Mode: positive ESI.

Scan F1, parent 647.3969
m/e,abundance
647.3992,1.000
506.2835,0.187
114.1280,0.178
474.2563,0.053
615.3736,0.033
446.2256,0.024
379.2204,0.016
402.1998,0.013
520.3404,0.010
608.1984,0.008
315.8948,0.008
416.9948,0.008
Likely formula C32H56N4O8 ([M+Na]+, ion C32H56N4NaO8+). This ion alone may not settle the call. (p = 0.74). tR 4.2 min.
Assigned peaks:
  647.3992 = C32H56N4NaO8+ (precursor)
  615.3736 = C31H52N4NaO7+ (CH4O lost)
  506.2835 = C24H41N3NaO7+
  474.2563 = C23H37N3NaO6+
  446.2256 = C21H33N3NaO6+
  402.1998 = C19H29N3NaO5+
  114.1280 = C7H16N+

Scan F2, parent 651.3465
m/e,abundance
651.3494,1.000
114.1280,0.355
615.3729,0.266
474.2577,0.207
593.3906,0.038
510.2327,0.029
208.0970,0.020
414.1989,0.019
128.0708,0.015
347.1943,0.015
Losses from the precursor: HCl to 615.3729. Low-mass fragments fit 114.1280 C7H16N+. tR 4.5 min.

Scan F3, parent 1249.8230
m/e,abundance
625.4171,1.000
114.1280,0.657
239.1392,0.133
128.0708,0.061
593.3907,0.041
Tentative composition C64H113N8O16+. This ion alone may not settle the call. Some main peaks are unassigned, so the spectrum may be mixed. tR 4.2 min.

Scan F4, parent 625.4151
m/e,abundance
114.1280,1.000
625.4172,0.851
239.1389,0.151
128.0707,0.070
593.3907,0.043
Likely formula C32H56N4O8 ([M+H]+, ion C32H57N4O8+). (p = 0.86). tR 4.2 min.
Assigned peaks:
  625.4172 = C32H57N4O8+ (precursor)
  593.3907 = C31H53N4O7+ (CH4O lost)
  239.1389 = C12H19N2O3+
  128.0707 = C6H10NO2+
  114.1280 = C7H16N+

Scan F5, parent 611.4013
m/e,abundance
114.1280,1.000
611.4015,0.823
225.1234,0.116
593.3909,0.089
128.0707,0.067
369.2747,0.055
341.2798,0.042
Low-mass fragments fit 114.1280 C7H16N+. Ranked ion formulas (unconfirmed): C31H55N4O8+ 0.40. tR 3.9 min.

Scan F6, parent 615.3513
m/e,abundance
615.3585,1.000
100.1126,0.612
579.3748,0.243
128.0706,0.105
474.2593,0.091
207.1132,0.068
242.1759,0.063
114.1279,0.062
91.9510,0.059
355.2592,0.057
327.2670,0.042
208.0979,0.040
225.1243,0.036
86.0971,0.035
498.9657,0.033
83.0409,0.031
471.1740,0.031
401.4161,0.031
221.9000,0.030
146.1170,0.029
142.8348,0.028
Losses from the precursor: HCl to 579.3748. Low-mass fragments fit 114.1279 C7H16N+, 100.1126 C6H14N+, 86.0971 C5H12N+. tR 4.4 min.

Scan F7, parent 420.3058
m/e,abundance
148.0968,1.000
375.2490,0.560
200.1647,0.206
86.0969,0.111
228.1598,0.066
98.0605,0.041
Losses from the precursor: C2H7N to 375.2490. Low-mass fragments fit 148.0968 C6H14NO3+, 86.0969 C5H12N+. Ranked ion formulas (unconfirmed): C20H42N3O6+ 0.40. tR 4.0 min.

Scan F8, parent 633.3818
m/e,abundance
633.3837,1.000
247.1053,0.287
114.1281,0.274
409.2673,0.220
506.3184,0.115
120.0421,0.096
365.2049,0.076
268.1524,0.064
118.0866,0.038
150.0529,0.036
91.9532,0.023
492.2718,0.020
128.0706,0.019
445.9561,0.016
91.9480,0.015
Low-mass fragments fit 118.0866 C5H12NO2+, 114.1281 C7H16N+. tR 3.6 min.

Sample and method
Instrument: Q Exactive
Sample metadata: method: metabolomics LC-MS/MS, positive mode, Q Exactive; run type: standard; material: galinamide A
Study: Native Metabolomics Protease Inhibitor Screening of Cyanobacteria Extracts
